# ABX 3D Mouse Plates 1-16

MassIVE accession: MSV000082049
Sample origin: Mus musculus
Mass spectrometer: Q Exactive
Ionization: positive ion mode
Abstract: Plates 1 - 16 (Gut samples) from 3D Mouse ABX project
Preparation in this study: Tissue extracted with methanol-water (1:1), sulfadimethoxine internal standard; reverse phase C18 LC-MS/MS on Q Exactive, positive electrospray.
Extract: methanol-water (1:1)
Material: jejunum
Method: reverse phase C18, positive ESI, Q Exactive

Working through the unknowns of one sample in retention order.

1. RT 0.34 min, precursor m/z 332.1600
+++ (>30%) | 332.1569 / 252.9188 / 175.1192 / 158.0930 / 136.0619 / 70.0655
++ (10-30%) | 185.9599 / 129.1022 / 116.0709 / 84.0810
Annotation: Low-mass fragments fit 136.0619 C5H6N5+, 129.1022 C6H13N2O+, 116.0709 C5H10NO2+, 84.0810 C5H10N+, 70.0655 C4H8N+.

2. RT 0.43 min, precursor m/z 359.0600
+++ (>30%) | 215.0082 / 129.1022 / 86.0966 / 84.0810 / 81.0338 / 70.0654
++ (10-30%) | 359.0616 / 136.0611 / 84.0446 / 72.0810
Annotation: Tentatively COP(=O)(O)OCC1OC(n2cc(C)c(=O)[nH]c2=O)CC1O or a related isomer (C11H17N2O8P, [M+Na]+).
Fragment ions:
m/z 70.0654 C4H8N+
m/z 72.0810 C4H10N+
m/z 81.0338 C5H5O+
m/z 84.0446 C4H6NO+
m/z 84.0810 C5H10N+
m/z 86.0966 C5H12N+
m/z 129.1022 C6H13N2O+
m/z 136.0611 C4H10NO4+
m/z 359.0616 precursor
Chance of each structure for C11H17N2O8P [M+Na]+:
COP(=O)(O)OCC1OC(n2cc(C)c(=O)[nH]c2=O)CC1O 0.21
Cc1cn(C2CC(O)C(COCP(=O)(O)O)O2)c(=O)[nH]c1=O 0.08
Cc1cn(C2CC(O)C(C)(OCP(=O)(O)O)O2)c(=O)[nH]c1=O 0.04
none of these 0.67

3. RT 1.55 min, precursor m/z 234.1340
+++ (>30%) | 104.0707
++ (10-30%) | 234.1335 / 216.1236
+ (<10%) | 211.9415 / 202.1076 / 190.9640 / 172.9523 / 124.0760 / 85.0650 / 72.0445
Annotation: [M+H]+ of C10H19NO5; best candidate, uncertain: Methyl pantothenate, COC(=O)CCNC(=O)C(O)C(C)(C)CO. Likely class: Carboxylic acids and derivatives.
Fragment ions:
m/z 72.0445 C3H6NO+
m/z 85.0650 C5H9O+
m/z 104.0707 C4H10NO2+
m/z 124.0760 C7H10NO+
m/z 202.1076 C9H16NO4+
m/z 216.1236 C10H18NO4+
m/z 234.1335 precursor
Chance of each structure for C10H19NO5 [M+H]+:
Methyl pantothenate, COC(=O)CCNC(=O)C(O)C(C)(C)CO 0.63
none of these 0.37

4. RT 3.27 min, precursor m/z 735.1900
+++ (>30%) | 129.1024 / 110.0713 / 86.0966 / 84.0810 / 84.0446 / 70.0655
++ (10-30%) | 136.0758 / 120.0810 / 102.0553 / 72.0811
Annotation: Candidate ion formulas, none certain: C20H39N4O25+, score 0.25. Low-mass fragments fit 136.0758 C8H10NO+, 129.1024 C6H13N2O+, 120.0810 C8H10N+, 110.0713 C5H8N3+, 102.0553 C4H8NO2+, 86.0966 C5H12N+, 84.0810 C5H10N+, 84.0446 C4H6NO+, 72.0811 C4H10N+, 70.0655 C4H8N+.

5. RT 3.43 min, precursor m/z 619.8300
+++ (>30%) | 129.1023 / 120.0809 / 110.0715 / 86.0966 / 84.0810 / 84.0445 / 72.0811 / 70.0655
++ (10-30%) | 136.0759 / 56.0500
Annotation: Low-mass fragments fit 136.0759 C8H10NO+, 129.1023 C6H13N2O+, 120.0809 C8H10N+, 110.0715 C5H8N3+, 86.0966 C5H12N+, 84.0810 C5H10N+, 84.0445 C4H6NO+, 72.0811 C4H10N+, 70.0655 C4H8N+, 56.0500 C3H6N+.

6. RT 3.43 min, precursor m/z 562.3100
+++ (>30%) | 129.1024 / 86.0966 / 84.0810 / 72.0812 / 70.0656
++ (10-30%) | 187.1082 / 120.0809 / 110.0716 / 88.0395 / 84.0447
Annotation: Low-mass fragments fit 129.1024 C6H13N2O+, 120.0809 C8H10N+, 110.0716 C5H8N3+, 88.0395 C3H6NO2+, 86.0966 C5H12N+, 84.0810 C5H10N+, 84.0447 C4H6NO+, 72.0812 C4H10N+, 70.0656 C4H8N+.

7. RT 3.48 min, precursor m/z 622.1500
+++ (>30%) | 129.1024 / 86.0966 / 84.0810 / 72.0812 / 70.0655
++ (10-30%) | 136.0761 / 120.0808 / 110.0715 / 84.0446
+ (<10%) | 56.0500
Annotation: Low-mass fragments fit 136.0761 C8H10NO+, 129.1024 C6H13N2O+, 120.0808 C8H10N+, 110.0715 C5H8N3+, 86.0966 C5H12N+, 84.0810 C5H10N+, 84.0446 C4H6NO+, 72.0812 C4H10N+, 70.0655 C4H8N+, 56.0500 C3H6N+.

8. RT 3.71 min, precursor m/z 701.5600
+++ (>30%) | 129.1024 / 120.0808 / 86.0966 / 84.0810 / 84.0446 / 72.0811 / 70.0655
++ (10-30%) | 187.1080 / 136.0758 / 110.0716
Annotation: Candidate ion formulas, none certain: C39H78N2O6P+, score 0.48. Low-mass fragments fit 136.0758 C8H10NO+, 129.1024 C6H13N2O+, 120.0808 C8H10N+, 110.0716 C5H8N3+, 86.0966 C5H12N+, 84.0810 C5H10N+, 84.0446 C4H6NO+, 72.0811 C4H10N+, 70.0655 C4H8N+.

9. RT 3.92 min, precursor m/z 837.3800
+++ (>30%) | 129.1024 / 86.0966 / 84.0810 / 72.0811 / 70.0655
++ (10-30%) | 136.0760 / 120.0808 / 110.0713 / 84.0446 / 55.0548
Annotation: Low-mass fragments fit 136.0760 C8H10NO+, 129.1024 C6H13N2O+, 120.0808 C8H10N+, 110.0713 C5H8N3+, 86.0966 C5H12N+, 84.0810 C5H10N+, 84.0446 C4H6NO+, 72.0811 C4H10N+, 70.0655 C4H8N+, 55.0548 C4H7+.

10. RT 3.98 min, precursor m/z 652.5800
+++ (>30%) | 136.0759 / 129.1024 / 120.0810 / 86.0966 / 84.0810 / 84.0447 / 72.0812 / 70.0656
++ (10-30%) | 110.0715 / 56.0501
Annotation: Candidate ion formulas, none certain: C42H74N3O2+, score 0.09. Low-mass fragments fit 136.0759 C8H10NO+, 129.1024 C6H13N2O+, 120.0810 C8H10N+, 110.0715 C5H8N3+, 86.0966 C5H12N+, 84.0810 C5H10N+, 84.0447 C4H6NO+, 72.0812 C4H10N+, 70.0656 C4H8N+, 56.0501 C3H6N+.

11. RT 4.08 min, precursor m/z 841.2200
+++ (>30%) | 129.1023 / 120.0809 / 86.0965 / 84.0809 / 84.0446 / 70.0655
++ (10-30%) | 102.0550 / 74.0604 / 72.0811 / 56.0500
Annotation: Low-mass fragments fit 129.1023 C6H13N2O+, 120.0809 C8H10N+, 102.0550 C4H8NO2+, 86.0965 C5H12N+, 84.0809 C5H10N+, 84.0446 C4H6NO+, 74.0604 C3H8NO+, 72.0811 C4H10N+, 70.0655 C4H8N+, 56.0500 C3H6N+.

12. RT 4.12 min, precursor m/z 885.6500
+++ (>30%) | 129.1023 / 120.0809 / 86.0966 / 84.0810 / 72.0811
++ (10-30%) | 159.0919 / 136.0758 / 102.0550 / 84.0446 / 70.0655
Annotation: Low-mass fragments fit 159.0919 C10H11N2+, 136.0758 C8H10NO+, 129.1023 C6H13N2O+, 120.0809 C8H10N+, 102.0550 C4H8NO2+, 86.0966 C5H12N+, 84.0810 C5H10N+, 84.0446 C4H6NO+, 72.0811 C4H10N+, 70.0655 C4H8N+.

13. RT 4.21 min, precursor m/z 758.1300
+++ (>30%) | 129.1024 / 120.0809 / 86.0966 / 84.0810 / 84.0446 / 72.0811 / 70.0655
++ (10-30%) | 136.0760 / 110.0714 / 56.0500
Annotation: Low-mass fragments fit 136.0760 C8H10NO+, 129.1024 C6H13N2O+, 120.0809 C8H10N+, 110.0714 C5H8N3+, 86.0966 C5H12N+, 84.0810 C5H10N+, 84.0446 C4H6NO+, 72.0811 C4H10N+, 70.0655 C4H8N+, 56.0500 C3H6N+.

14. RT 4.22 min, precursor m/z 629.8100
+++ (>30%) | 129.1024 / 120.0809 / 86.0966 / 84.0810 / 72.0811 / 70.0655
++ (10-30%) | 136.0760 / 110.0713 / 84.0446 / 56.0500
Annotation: Low-mass fragments fit 136.0760 C8H10NO+, 129.1024 C6H13N2O+, 120.0809 C8H10N+, 110.0713 C5H8N3+, 86.0966 C5H12N+, 84.0810 C5H10N+, 84.0446 C4H6NO+, 72.0811 C4H10N+, 70.0655 C4H8N+, 56.0500 C3H6N+.

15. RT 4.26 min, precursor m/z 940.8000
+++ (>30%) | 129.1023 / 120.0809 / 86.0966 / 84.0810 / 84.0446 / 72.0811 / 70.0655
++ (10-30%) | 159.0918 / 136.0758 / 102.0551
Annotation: Low-mass fragments fit 159.0918 C10H11N2+, 136.0758 C8H10NO+, 129.1023 C6H13N2O+, 120.0809 C8H10N+, 102.0551 C4H8NO2+, 86.0966 C5H12N+, 84.0810 C5H10N+, 84.0446 C4H6NO+, 72.0811 C4H10N+, 70.0655 C4H8N+.

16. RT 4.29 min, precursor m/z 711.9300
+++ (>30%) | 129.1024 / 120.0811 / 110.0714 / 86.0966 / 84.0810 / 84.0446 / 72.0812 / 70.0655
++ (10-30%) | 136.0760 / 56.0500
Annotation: Low-mass fragments fit 136.0760 C8H10NO+, 129.1024 C6H13N2O+, 120.0811 C8H10N+, 110.0714 C5H8N3+, 86.0966 C5H12N+, 84.0810 C5H10N+, 84.0446 C4H6NO+, 72.0812 C4H10N+, 70.0655 C4H8N+, 56.0500 C3H6N+.

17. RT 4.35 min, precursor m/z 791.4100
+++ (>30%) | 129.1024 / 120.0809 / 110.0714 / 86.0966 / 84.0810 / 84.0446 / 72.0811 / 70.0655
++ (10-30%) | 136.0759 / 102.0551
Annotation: Low-mass fragments fit 136.0759 C8H10NO+, 129.1024 C6H13N2O+, 120.0809 C8H10N+, 110.0714 C5H8N3+, 102.0551 C4H8NO2+, 86.0966 C5H12N+, 84.0810 C5H10N+, 84.0446 C4H6NO+, 72.0811 C4H10N+, 70.0655 C4H8N+.

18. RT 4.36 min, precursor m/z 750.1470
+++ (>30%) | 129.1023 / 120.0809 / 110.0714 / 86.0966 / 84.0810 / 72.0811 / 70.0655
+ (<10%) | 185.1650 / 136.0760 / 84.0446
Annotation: Low-mass fragments fit 136.0760 C8H10NO+, 129.1023 C6H13N2O+, 120.0809 C8H10N+, 110.0714 C5H8N3+, 86.0966 C5H12N+, 84.0810 C5H10N+, 84.0446 C4H6NO+, 72.0811 C4H10N+, 70.0655 C4H8N+.

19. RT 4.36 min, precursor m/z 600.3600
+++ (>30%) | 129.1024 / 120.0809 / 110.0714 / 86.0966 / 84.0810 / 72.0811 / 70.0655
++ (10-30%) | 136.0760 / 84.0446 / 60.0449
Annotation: Ion formula probably C31H51N3NaO7+. Another ion of the same compound would help confirm this.
Fragment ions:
m/z 60.0449 C2H6NO+
m/z 70.0655 C4H8N+
m/z 72.0811 C4H10N+
m/z 84.0446 C4H6NO+
m/z 84.0810 C5H10N+
m/z 86.0966 C5H12N+
m/z 110.0714 C5H8N3+
m/z 120.0809 C8H10N+
m/z 129.1024 C6H13N2O+
m/z 136.0760 C8H10NO+

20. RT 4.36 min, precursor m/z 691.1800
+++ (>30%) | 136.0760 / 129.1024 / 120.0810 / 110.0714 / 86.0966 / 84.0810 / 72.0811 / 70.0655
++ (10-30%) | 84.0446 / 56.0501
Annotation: Low-mass fragments fit 136.0760 C8H10NO+, 129.1024 C6H13N2O+, 120.0810 C8H10N+, 110.0714 C5H8N3+, 86.0966 C5H12N+, 84.0810 C5H10N+, 84.0446 C4H6NO+, 72.0811 C4H10N+, 70.0655 C4H8N+, 56.0501 C3H6N+.

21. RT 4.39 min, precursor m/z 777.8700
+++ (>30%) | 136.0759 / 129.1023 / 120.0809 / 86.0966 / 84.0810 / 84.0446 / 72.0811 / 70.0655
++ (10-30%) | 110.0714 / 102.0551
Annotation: Low-mass fragments fit 136.0759 C8H10NO+, 129.1023 C6H13N2O+, 120.0809 C8H10N+, 110.0714 C5H8N3+, 102.0551 C4H8NO2+, 86.0966 C5H12N+, 84.0810 C5H10N+, 84.0446 C4H6NO+, 72.0811 C4H10N+, 70.0655 C4H8N+.

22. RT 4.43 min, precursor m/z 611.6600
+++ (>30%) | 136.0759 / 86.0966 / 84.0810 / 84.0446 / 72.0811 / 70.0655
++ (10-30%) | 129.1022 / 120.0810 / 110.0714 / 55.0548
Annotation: Low-mass fragments fit 136.0759 C8H10NO+, 129.1022 C6H13N2O+, 120.0810 C8H10N+, 110.0714 C5H8N3+, 86.0966 C5H12N+, 84.0810 C5H10N+, 84.0446 C4H6NO+, 72.0811 C4H10N+, 70.0655 C4H8N+, 55.0548 C4H7+.

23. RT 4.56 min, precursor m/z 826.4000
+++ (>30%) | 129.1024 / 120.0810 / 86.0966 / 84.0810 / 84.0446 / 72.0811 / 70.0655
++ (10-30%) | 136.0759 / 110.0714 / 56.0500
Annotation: Low-mass fragments fit 136.0759 C8H10NO+, 129.1024 C6H13N2O+, 120.0810 C8H10N+, 110.0714 C5H8N3+, 86.0966 C5H12N+, 84.0810 C5H10N+, 84.0446 C4H6NO+, 72.0811 C4H10N+, 70.0655 C4H8N+, 56.0500 C3H6N+.

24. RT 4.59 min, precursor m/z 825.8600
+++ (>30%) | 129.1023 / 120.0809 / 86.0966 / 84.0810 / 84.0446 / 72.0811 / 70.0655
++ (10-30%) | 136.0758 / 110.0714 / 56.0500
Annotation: Low-mass fragments fit 136.0758 C8H10NO+, 129.1023 C6H13N2O+, 120.0809 C8H10N+, 110.0714 C5H8N3+, 86.0966 C5H12N+, 84.0810 C5H10N+, 84.0446 C4H6NO+, 72.0811 C4H10N+, 70.0655 C4H8N+, 56.0500 C3H6N+.

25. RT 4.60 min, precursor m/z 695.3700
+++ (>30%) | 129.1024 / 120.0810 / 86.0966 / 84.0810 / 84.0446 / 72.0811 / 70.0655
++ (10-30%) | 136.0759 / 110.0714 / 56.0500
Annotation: Candidate ion formulas, none certain: C30H55N4O14+, score 0.13. Low-mass fragments fit 136.0759 C8H10NO+, 129.1024 C6H13N2O+, 120.0810 C8H10N+, 110.0714 C5H8N3+, 86.0966 C5H12N+, 84.0810 C5H10N+, 84.0446 C4H6NO+, 72.0811 C4H10N+, 70.0655 C4H8N+, 56.0500 C3H6N+.

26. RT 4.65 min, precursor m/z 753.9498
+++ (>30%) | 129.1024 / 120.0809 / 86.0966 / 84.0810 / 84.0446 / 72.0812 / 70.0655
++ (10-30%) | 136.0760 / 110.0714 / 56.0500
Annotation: Low-mass fragments fit 136.0760 C8H10NO+, 129.1024 C6H13N2O+, 120.0809 C8H10N+, 110.0714 C5H8N3+, 86.0966 C5H12N+, 84.0810 C5H10N+, 84.0446 C4H6NO+, 72.0812 C4H10N+, 70.0655 C4H8N+, 56.0500 C3H6N+.

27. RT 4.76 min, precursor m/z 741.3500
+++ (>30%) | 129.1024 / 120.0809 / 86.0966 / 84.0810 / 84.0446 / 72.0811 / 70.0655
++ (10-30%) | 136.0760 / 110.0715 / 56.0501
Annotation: Low-mass fragments fit 136.0760 C8H10NO+, 129.1024 C6H13N2O+, 120.0809 C8H10N+, 110.0715 C5H8N3+, 86.0966 C5H12N+, 84.0810 C5H10N+, 84.0446 C4H6NO+, 72.0811 C4H10N+, 70.0655 C4H8N+, 56.0501 C3H6N+.

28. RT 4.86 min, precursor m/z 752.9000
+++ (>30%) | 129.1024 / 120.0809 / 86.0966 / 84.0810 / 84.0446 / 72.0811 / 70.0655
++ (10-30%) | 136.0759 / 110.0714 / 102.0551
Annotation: Low-mass fragments fit 136.0759 C8H10NO+, 129.1024 C6H13N2O+, 120.0809 C8H10N+, 110.0714 C5H8N3+, 102.0551 C4H8NO2+, 86.0966 C5H12N+, 84.0810 C5H10N+, 84.0446 C4H6NO+, 72.0811 C4H10N+, 70.0655 C4H8N+.

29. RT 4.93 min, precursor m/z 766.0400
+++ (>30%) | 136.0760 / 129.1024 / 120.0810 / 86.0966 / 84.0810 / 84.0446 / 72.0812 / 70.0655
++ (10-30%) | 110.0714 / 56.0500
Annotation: Low-mass fragments fit 136.0760 C8H10NO+, 129.1024 C6H13N2O+, 120.0810 C8H10N+, 110.0714 C5H8N3+, 86.0966 C5H12N+, 84.0810 C5H10N+, 84.0446 C4H6NO+, 72.0812 C4H10N+, 70.0655 C4H8N+, 56.0500 C3H6N+.

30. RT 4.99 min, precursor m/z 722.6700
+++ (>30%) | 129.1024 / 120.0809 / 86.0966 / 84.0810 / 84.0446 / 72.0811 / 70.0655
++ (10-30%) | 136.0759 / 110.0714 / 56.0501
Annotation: Low-mass fragments fit 136.0759 C8H10NO+, 129.1024 C6H13N2O+, 120.0809 C8H10N+, 110.0714 C5H8N3+, 86.0966 C5H12N+, 84.0810 C5H10N+, 84.0446 C4H6NO+, 72.0811 C4H10N+, 70.0655 C4H8N+, 56.0501 C3H6N+.
